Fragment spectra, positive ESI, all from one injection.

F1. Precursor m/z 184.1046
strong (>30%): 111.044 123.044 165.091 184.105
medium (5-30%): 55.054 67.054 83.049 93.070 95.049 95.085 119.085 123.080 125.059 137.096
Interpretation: Likely formula C10H14O3 ([M+H]+, ion C10H15O3+). The selected precursor is its M+1 isotope peak. (p = 0.90). RT = 4.9 min

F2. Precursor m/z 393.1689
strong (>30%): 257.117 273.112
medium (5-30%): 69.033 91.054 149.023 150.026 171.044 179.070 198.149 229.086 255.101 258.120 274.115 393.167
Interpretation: Best ion formula, uncertain: C24H25O5+. (p = 0.61). RT = 5.3 min.
Fragment ions: 69.033 C4H5O+; 91.054 C7H7+; 149.023 C8H5O3+; 171.044 C11H7O2+; 179.070 C10H11O3+; 229.086 C14H13O3+; 255.101 C16H15O3+; 257.117 C16H17O3+; 273.112 C16H17O4+; 393.167 C24H25O5+ precursor

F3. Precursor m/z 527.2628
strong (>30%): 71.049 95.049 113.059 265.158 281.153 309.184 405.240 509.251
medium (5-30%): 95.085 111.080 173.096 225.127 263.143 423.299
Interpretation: Composition C30H39O8+; not identified further. (p = 0.94). RT = 5.5 min.
Fragment ions: 71.049 C4H7O+; 95.049 C6H7O+; 95.085 C7H11+; 111.080 C7H11O+; 113.059 C6H9O2+; 173.096 C12H13O+; 225.127 C16H17O+; 263.143 C19H19O+; 265.158 C19H21O+; 281.153 C19H21O2+; 309.184 C21H25O2+; 509.251 C30H37O7+ loss of H2O

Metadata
Organism or sample type: Alternaria
MS platform: Q Exactive
Preparation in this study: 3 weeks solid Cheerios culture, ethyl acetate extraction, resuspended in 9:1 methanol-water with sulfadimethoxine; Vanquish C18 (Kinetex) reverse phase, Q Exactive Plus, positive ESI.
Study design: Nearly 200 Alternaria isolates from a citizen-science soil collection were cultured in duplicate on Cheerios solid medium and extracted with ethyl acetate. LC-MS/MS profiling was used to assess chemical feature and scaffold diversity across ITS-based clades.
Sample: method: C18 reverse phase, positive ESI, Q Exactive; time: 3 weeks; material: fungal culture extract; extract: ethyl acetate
Title: Chemical and Genetic Fungal Diversity
